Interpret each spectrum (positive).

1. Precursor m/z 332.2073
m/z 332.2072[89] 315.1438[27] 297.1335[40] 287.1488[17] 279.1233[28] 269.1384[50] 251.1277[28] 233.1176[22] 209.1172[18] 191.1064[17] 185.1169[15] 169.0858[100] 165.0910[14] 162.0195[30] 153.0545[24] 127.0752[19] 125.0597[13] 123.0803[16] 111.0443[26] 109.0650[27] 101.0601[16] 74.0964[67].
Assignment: Tentative composition C16H30NO6+. This scan alone may not settle the call. Observed at 3.5 min.
Peaks: 332.2072: C16H30NO6+ precursor | 287.1488: C14H23O6+ (loss of C2H7N) | 269.1384: C14H21O5+ (loss of C2H9NO) | 251.1277: C14H19O4+ (loss of C2H11NO2) | 233.1176: C14H17O3+ (loss of C2H13NO3) | 185.1169: C10H17O3+ (loss of C6H13NO3) | 169.0858: C9H13O3+ (loss of C7H17NO3) | 165.0910: C10H13O2+ (loss of C6H17NO4) | 153.0545: C8H9O3+ (loss of C8H21NO3) | 127.0752: C7H11O2+ | 125.0597: C7H9O2+ | 123.0803: C8H11O+ | 111.0443: C6H7O2+ | 109.0650: C7H9O+ | 101.0601: C5H9O2+

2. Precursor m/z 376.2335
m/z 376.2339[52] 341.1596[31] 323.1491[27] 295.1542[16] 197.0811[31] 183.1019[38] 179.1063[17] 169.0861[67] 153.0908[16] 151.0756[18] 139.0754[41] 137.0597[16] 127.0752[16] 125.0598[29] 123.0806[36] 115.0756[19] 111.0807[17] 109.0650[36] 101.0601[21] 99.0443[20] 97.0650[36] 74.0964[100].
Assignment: Tentative composition C18H34NO7+. Observed at 3.6 min.
Peaks: 376.2339: C18H34NO7+ precursor | 295.1542: C16H23O5+ (loss of C2H11NO2) | 197.0811: C10H13O4+ (loss of C8H21NO3) | 183.1019: C10H15O3+ (loss of C8H19NO4) | 179.1063: C11H15O2+ (loss of C7H19NO5) | 169.0861: C9H13O3+ | 153.0908: C9H13O2+ | 151.0756: C9H11O2+ | 139.0754: C8H11O2+ | 137.0597: C8H9O2+ | 127.0752: C7H11O2+ | 125.0598: C7H9O2+ | 123.0806: C8H11O+ | 115.0756: C6H11O2+ | 111.0807: C7H11O+ | 109.0650: C7H9O+ | 101.0601: C5H9O2+ | 99.0443: C5H7O2+ | 97.0650: C6H9O+

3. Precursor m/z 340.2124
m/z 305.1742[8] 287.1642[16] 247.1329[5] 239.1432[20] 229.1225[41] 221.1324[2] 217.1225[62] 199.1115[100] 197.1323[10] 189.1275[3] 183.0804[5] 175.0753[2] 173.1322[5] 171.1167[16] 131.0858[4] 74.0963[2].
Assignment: Tentative composition C18H30NO5+. Much of the strong signal is not assigned to this ion. Observed at 3.6 min.

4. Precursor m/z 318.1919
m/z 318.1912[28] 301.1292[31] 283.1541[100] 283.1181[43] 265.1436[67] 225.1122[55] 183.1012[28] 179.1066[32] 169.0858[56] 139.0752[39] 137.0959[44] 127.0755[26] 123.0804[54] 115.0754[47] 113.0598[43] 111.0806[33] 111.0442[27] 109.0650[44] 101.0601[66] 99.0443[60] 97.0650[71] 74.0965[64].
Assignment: Tentative composition C15H28NO6+. Observed at 3.8 min.
Peaks: 318.1912: C15H28NO6+ precursor | 283.1541: C15H23O5+ (loss of H2O + NH3) | 265.1436: C15H21O4+ (loss of 2 H2O + NH3) | 225.1122: C12H17O4+ (loss of C3H11NO2) | 183.1012: C10H15O3+ (loss of C5H13NO3) | 169.0858: C9H13O3+ (loss of C6H15NO3) | 139.0752: C8H11O2+ (loss of C7H17NO4) | 137.0959: C9H13O+ (loss of C6H15NO5) | 127.0755: C7H11O2+ (loss of C8H17NO4) | 123.0804: C8H11O+ (loss of C7H17NO5) | 115.0754: C6H11O2+ | 113.0598: C6H9O2+ | 111.0806: C7H11O+ | 111.0442: C6H7O2+ | 109.0650: C7H9O+ | 101.0601: C5H9O2+ | 99.0443: C5H7O2+ | 97.0650: C6H9O+ | 74.0965: C4H12N+

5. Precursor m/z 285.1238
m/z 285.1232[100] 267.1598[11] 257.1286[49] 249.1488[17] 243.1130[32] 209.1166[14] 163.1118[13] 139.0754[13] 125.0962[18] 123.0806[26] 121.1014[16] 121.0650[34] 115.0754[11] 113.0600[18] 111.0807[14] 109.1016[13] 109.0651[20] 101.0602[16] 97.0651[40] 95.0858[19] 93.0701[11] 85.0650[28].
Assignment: Composition C16H17N2O3+; not identified further. This scan alone may not settle the call. Observed at 4.1 min.
Peaks: 285.1232: C16H17N2O3+ precursor | 257.1286: C15H17N2O2+ (loss of CO) | 243.1130: C14H15N2O2+ (loss of C2H2O) | 139.0754: C8H11O2+ (loss of C8H6N2O) | 125.0962: C8H13O+ (loss of C8H4N2O2) | 123.0806: C8H11O+ (loss of C8H6N2O2) | 121.1014: C9H13+ (loss of C7H4N2O3) | 121.0650: C8H9O+ (loss of C8H8N2O2) | 115.0754: C6H11O2+ (loss of C10H6N2O) | 113.0600: C6H9O2+ (loss of C10H8N2O) | 111.0807: C7H11O+ (loss of C9H6N2O2) | 109.1016: C8H13+ (loss of C8H4N2O3) | 109.0651: C7H9O+ (loss of C9H8N2O2) | 101.0602: C5H9O2+ (loss of C11H8N2O) | 97.0651: C6H9O+ (loss of C10H8N2O2) | 95.0858: C7H11+ (loss of C9H6N2O3) | 93.0701: C7H9+ (loss of C9H8N2O3) | 85.0650: C5H9O+

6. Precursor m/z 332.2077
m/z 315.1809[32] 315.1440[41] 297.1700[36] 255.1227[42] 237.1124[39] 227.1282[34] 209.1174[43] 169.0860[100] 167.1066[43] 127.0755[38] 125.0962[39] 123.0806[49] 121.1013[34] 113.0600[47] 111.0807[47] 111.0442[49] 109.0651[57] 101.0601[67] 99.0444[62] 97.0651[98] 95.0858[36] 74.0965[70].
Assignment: Composition C16H30NO6+; not identified further. This scan alone may not settle the call. Observed at 4.5 min.
Peaks: 315.1809: C16H27O6+ (loss of NH3) | 297.1700: C16H25O5+ (loss of H2O + NH3) | 255.1227: C13H19O5+ (loss of C3H11NO) | 237.1124: C13H17O4+ (loss of C3H13NO2) | 227.1282: C12H19O4+ (loss of C4H11NO2) | 169.0860: C9H13O3+ (loss of C7H17NO3) | 167.1066: C10H15O2+ (loss of C6H15NO4) | 127.0755: C7H11O2+ | 125.0962: C8H13O+ | 123.0806: C8H11O+ | 121.1013: C9H13+ | 113.0600: C6H9O2+ | 111.0807: C7H11O+ | 111.0442: C6H7O2+ | 109.0651: C7H9O+ | 101.0601: C5H9O2+ | 99.0444: C5H7O2+ | 97.0651: C6H9O+ | 95.0858: C7H11+

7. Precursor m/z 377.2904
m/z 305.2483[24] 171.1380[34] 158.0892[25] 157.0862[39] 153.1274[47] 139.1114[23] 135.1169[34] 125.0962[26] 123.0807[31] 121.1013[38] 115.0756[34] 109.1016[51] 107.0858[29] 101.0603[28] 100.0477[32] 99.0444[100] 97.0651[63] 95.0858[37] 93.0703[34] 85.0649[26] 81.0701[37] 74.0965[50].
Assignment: Tentative composition C20H41O6+. Observed at 4.5 min.
Peaks: 305.2483: C20H33O2+ (loss of H8O4) | 171.1380: C10H19O2+ | 157.0862: C8H13O3+ | 153.1274: C10H17O+ | 139.1114: C9H15O+ | 135.1169: C10H15+ | 125.0962: C8H13O+ | 123.0807: C8H11O+ | 121.1013: C9H13+ | 115.0756: C6H11O2+ | 109.1016: C8H13+ | 107.0858: C8H11+ | 101.0603: C5H9O2+ | 99.0444: C5H7O2+ | 97.0651: C6H9O+ | 95.0858: C7H11+ | 93.0703: C7H9+ | 85.0649: C5H9O+ | 81.0701: C6H9+

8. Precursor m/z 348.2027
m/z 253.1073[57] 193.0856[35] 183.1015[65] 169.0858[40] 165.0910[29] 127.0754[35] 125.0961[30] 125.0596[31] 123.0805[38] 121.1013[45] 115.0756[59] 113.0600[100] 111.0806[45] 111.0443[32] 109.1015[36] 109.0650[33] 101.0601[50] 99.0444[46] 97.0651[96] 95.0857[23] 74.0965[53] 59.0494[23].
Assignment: Tentative composition C16H30NO7+. Observed at 4.6 min.
Peaks: 253.1073: C13H17O5+ (loss of C3H13NO2) | 183.1015: C10H15O3+ (loss of C6H15NO4) | 169.0858: C9H13O3+ (loss of C7H17NO4) | 165.0910: C10H13O2+ (loss of C6H17NO5) | 127.0754: C7H11O2+ | 125.0961: C8H13O+ | 125.0596: C7H9O2+ | 123.0805: C8H11O+ | 121.1013: C9H13+ | 115.0756: C6H11O2+ | 113.0600: C6H9O2+ | 111.0806: C7H11O+ | 111.0443: C6H7O2+ | 109.1015: C8H13+ | 109.0650: C7H9O+ | 101.0601: C5H9O2+ | 99.0444: C5H7O2+ | 97.0651: C6H9O+ | 95.0857: C7H11+ | 59.0494: C3H7O+

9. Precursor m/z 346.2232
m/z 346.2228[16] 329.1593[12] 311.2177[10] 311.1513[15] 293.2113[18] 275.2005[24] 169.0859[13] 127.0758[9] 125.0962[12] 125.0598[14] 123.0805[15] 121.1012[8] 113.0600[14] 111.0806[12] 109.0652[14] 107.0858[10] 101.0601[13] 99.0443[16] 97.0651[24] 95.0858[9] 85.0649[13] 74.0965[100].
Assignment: Tentative composition C17H32NO6+. This scan alone may not settle the call. Observed at 4.7 min.
Peaks: 346.2228: C17H32NO6+ precursor | 169.0859: C9H13O3+ (loss of C8H19NO3) | 127.0758: C7H11O2+ | 125.0962: C8H13O+ | 125.0598: C7H9O2+ | 123.0805: C8H11O+ | 121.1012: C9H13+ | 113.0600: C6H9O2+ | 111.0806: C7H11O+ | 109.0652: C7H9O+ | 107.0858: C8H11+ | 101.0601: C5H9O2+ | 99.0443: C5H7O2+ | 97.0651: C6H9O+ | 95.0858: C7H11+ | 85.0649: C5H9O+

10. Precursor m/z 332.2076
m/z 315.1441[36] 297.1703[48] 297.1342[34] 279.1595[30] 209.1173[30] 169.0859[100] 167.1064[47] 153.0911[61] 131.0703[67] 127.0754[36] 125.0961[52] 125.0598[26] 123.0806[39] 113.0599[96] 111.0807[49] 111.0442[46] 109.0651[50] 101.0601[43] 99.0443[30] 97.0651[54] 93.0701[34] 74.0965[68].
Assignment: Tentative composition C16H30NO6+. Observed at 4.7 min.
Peaks: 297.1703: C16H25O5+ (loss of H2O + NH3) | 279.1595: C16H23O4+ (loss of 2 H2O + NH3) | 169.0859: C9H13O3+ (loss of C7H17NO3) | 167.1064: C10H15O2+ (loss of C6H15NO4) | 153.0911: C9H13O2+ (loss of C7H17NO4) | 131.0703: C6H11O3+ | 127.0754: C7H11O2+ | 125.0961: C8H13O+ | 125.0598: C7H9O2+ | 123.0806: C8H11O+ | 113.0599: C6H9O2+ | 111.0807: C7H11O+ | 111.0442: C6H7O2+ | 109.0651: C7H9O+ | 101.0601: C5H9O2+ | 99.0443: C5H7O2+ | 97.0651: C6H9O+ | 93.0701: C7H9+

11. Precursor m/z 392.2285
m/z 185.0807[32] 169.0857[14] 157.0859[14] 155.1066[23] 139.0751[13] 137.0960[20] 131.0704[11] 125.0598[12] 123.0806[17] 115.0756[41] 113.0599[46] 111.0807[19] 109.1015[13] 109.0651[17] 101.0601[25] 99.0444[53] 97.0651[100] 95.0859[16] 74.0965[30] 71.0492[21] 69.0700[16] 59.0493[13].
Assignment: Tentative composition C18H34NO8+. Observed at 4.8 min.
Peaks: 185.0807: C9H13O4+ | 169.0857: C9H13O3+ | 157.0859: C8H13O3+ | 155.1066: C9H15O2+ | 139.0751: C8H11O2+ | 137.0960: C9H13O+ | 131.0704: C6H11O3+ | 125.0598: C7H9O2+ | 123.0806: C8H11O+ | 115.0756: C6H11O2+ | 113.0599: C6H9O2+ | 111.0807: C7H11O+ | 109.1015: C8H13+ | 109.0651: C7H9O+ | 101.0601: C5H9O2+ | 99.0444: C5H7O2+ | 97.0651: C6H9O+ | 95.0859: C7H11+ | 71.0492: C4H7O+ | 69.0700: C5H9+ | 59.0493: C3H7O+

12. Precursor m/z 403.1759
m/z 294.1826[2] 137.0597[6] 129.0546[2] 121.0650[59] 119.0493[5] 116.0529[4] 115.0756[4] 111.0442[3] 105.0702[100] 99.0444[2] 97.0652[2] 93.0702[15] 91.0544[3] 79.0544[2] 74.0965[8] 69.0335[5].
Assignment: Likely formula C22H26O7 ([M+H]+, ion C22H27O7+). Observed at 4.9 min.
Peaks: 137.0597: C8H9O2+ | 121.0650: C8H9O+ | 119.0493: C8H7O+ | 115.0756: C6H11O2+ | 105.0702: C8H9+ | 93.0702: C7H9+ | 69.0335: C4H5O+

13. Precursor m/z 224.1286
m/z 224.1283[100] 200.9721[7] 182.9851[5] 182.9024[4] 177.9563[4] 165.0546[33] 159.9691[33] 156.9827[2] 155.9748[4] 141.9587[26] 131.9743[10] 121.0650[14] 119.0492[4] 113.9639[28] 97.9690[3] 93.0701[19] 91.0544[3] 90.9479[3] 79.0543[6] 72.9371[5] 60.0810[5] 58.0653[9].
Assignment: Composition C12H18NO3+; not identified further. This scan alone may not settle the call. Observed at 4.9 min.

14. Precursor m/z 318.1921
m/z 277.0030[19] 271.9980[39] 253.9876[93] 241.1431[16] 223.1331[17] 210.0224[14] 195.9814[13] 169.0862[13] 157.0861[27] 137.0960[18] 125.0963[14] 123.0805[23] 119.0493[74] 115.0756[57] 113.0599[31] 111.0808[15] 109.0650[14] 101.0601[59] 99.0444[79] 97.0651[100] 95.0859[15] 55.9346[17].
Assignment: Tentative composition C15H28NO6+. This scan alone may not settle the call. Observed at 4.9 min.
Peaks: 241.1431: C13H21O4+ (loss of C2H7NO2) | 223.1331: C13H19O3+ (loss of C2H9NO3) | 169.0862: C9H13O3+ (loss of C6H15NO3) | 157.0861: C8H13O3+ (loss of C7H15NO3) | 137.0960: C9H13O+ (loss of C6H15NO5) | 125.0963: C8H13O+ (loss of C7H15NO5) | 123.0805: C8H11O+ (loss of C7H17NO5) | 119.0493: C8H7O+ (loss of C7H21NO5) | 115.0756: C6H11O2+ | 113.0599: C6H9O2+ | 111.0808: C7H11O+ | 109.0650: C7H9O+ | 101.0601: C5H9O2+ | 99.0444: C5H7O2+ | 97.0651: C6H9O+ | 95.0859: C7H11+

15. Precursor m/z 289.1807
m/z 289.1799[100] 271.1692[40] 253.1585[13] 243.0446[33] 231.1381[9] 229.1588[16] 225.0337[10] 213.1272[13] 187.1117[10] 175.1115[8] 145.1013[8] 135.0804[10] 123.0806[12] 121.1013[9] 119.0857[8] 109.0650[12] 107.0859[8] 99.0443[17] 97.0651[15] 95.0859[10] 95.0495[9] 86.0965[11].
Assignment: Mass differences fit H2O to 271.1692, 2 H2O to 253.1585, C2H4O2 to 229.1588. Fragments with one fitting formula: 145.1013 C11H13+, 123.0806 C8H11O+, 121.1013 C9H13+, 119.0857 C9H11+, 109.0650 C7H9O+, 107.0859 C8H11+, 99.0443 C5H7O2+, 97.0651 C6H9O+, 95.0859 C7H11+, 95.0495 C6H7O+, 86.0965 C5H12N+. No formula scored well. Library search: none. Observed at 4.9 min.

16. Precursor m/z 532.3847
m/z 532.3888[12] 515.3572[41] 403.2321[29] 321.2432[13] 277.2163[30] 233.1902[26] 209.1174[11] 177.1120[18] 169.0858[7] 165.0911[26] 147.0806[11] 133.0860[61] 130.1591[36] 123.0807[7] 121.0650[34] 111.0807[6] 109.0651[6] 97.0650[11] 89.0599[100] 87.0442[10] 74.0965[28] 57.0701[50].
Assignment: Tentative composition C28H54NO8+. Observed at 5.0 min.
Peaks: 532.3888: C28H54NO8+ precursor | 515.3572: C28H51O8+ (loss of NH3) | 403.2321: C20H35O8+ (loss of C8H19N) | 277.2163: C18H29O2+ | 233.1902: C16H25O+ | 209.1174: C12H17O3+ | 169.0858: C9H13O3+ | 165.0911: C10H13O2+ | 147.0806: C10H11O+ | 123.0807: C8H11O+ | 121.0650: C8H9O+ | 111.0807: C7H11O+ | 109.0651: C7H9O+ | 97.0650: C6H9O+ | 87.0442: C4H7O2+ | 57.0701: C4H9+

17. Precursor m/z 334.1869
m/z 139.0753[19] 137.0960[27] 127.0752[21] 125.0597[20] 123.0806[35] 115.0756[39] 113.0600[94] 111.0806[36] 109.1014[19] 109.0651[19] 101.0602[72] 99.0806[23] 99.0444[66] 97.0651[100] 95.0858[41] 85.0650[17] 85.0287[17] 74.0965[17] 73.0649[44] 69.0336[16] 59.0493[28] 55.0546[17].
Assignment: Likely formula C15H24O7 ([M+NH4]+, ion C15H28NO7+). Observed at 5.0 min.
Structure candidates for C15H24O7 [M+NH4]+, most likely first: CC1(C)OCC(C2OC(C)(C)OC2C2OC(C)(C)OC2=O)O1, p=0.11 | none of these, p=0.89
Peaks: 139.0753: C8H11O2+ (loss of C7H17NO5) | 137.0960: C9H13O+ (loss of C6H15NO6) | 127.0752: C7H11O2+ | 125.0597: C7H9O2+ | 123.0806: C8H11O+ | 115.0756: C6H11O2+ | 113.0600: C6H9O2+ | 111.0806: C7H11O+ | 109.1014: C8H13+ | 109.0651: C7H9O+ | 101.0602: C5H9O2+ | 99.0806: C6H11O+ | 99.0444: C5H7O2+ | 97.0651: C6H9O+ | 95.0858: C7H11+ | 85.0650: C5H9O+ | 85.0287: C4H5O2+ | 73.0649: C4H9O+ | 69.0336: C4H5O+ | 59.0493: C3H7O+ | 55.0546: C4H7+

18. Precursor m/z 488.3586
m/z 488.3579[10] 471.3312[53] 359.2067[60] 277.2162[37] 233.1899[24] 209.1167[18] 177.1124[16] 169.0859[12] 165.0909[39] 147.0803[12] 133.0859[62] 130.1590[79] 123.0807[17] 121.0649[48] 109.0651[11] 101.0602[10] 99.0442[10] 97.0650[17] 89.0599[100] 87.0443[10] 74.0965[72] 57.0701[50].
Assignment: Tentative composition C26H50NO7+. Observed at 5.0 min.
Peaks: 488.3579: C26H50NO7+ precursor | 471.3312: C26H47O7+ (loss of NH3) | 359.2067: C18H31O7+ (loss of C8H19N) | 233.1899: C16H25O+ | 209.1167: C12H17O3+ | 169.0859: C9H13O3+ | 165.0909: C10H13O2+ | 147.0803: C10H11O+ | 123.0807: C8H11O+ | 121.0649: C8H9O+ | 109.0651: C7H9O+ | 101.0602: C5H9O2+ | 99.0442: C5H7O2+ | 97.0650: C6H9O+ | 87.0443: C4H7O2+ | 57.0701: C4H9+

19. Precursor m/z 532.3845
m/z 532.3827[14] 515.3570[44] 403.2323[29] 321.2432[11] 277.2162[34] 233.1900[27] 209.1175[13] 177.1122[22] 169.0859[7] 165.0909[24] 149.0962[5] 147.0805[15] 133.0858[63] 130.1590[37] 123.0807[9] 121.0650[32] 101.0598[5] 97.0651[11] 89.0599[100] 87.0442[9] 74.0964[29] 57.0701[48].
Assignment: Tentative composition C28H54NO8+. Observed at 5.2 min.
Peaks: 532.3827: C28H54NO8+ precursor | 515.3570: C28H51O8+ (loss of NH3) | 403.2323: C20H35O8+ (loss of C8H19N) | 277.2162: C18H29O2+ | 233.1900: C16H25O+ | 209.1175: C12H17O3+ | 169.0859: C9H13O3+ | 165.0909: C10H13O2+ | 149.0962: C10H13O+ | 147.0805: C10H11O+ | 123.0807: C8H11O+ | 121.0650: C8H9O+ | 101.0598: C5H9O2+ | 97.0651: C6H9O+ | 87.0442: C4H7O2+ | 57.0701: C4H9+

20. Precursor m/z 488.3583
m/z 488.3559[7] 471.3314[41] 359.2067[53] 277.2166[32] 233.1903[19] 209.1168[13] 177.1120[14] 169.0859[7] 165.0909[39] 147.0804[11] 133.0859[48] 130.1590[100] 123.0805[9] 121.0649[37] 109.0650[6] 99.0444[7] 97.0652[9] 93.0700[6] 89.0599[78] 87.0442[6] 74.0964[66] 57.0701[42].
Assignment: Tentative composition C26H50NO7+. Observed at 5.2 min.
Peaks: 488.3559: C26H50NO7+ precursor | 471.3314: C26H47O7+ (loss of NH3) | 359.2067: C18H31O7+ (loss of C8H19N) | 233.1903: C16H25O+ | 209.1168: C12H17O3+ | 169.0859: C9H13O3+ | 165.0909: C10H13O2+ | 147.0804: C10H11O+ | 123.0805: C8H11O+ | 121.0649: C8H9O+ | 109.0650: C7H9O+ | 99.0444: C5H7O2+ | 97.0652: C6H9O+ | 93.0700: C7H9+ | 87.0442: C4H7O2+ | 57.0701: C4H9+

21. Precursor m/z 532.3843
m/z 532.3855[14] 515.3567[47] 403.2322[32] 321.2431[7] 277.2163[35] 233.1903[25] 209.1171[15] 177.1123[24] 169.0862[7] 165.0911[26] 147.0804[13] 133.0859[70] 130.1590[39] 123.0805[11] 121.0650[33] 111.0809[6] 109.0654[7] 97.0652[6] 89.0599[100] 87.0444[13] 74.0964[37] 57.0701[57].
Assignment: Tentative composition C28H54NO8+. Observed at 5.3 min.
Peaks: 532.3855: C28H54NO8+ precursor | 515.3567: C28H51O8+ (loss of NH3) | 403.2322: C20H35O8+ (loss of C8H19N) | 277.2163: C18H29O2+ | 233.1903: C16H25O+ | 209.1171: C12H17O3+ | 169.0862: C9H13O3+ | 165.0911: C10H13O2+ | 147.0804: C10H11O+ | 123.0805: C8H11O+ | 121.0650: C8H9O+ | 111.0809: C7H11O+ | 109.0654: C7H9O+ | 97.0652: C6H9O+ | 87.0444: C4H7O2+ | 57.0701: C4H9+

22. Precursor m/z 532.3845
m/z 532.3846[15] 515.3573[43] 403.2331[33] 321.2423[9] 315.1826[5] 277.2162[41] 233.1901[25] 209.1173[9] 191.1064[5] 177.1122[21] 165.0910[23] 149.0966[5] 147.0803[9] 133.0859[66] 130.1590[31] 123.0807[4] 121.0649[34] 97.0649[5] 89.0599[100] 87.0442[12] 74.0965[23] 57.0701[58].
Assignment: Tentative composition C28H54NO8+. Observed at 5.5 min.
Peaks: 532.3846: C28H54NO8+ precursor | 515.3573: C28H51O8+ (loss of NH3) | 403.2331: C20H35O8+ (loss of C8H19N) | 277.2162: C18H29O2+ | 233.1901: C16H25O+ | 209.1173: C12H17O3+ | 191.1064: C12H15O2+ | 165.0910: C10H13O2+ | 149.0966: C10H13O+ | 147.0803: C10H11O+ | 123.0807: C8H11O+ | 121.0649: C8H9O+ | 97.0649: C6H9O+ | 87.0442: C4H7O2+ | 57.0701: C4H9+

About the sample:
Study organism: Cyanobacteria
Mass spectrometer: Q Exactive
Preparation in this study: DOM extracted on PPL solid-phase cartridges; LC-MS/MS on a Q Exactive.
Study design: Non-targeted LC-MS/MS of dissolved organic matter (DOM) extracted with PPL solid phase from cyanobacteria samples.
Extract: PPL solid phase extraction
Material: dissolved organic matter PPL extract
Project: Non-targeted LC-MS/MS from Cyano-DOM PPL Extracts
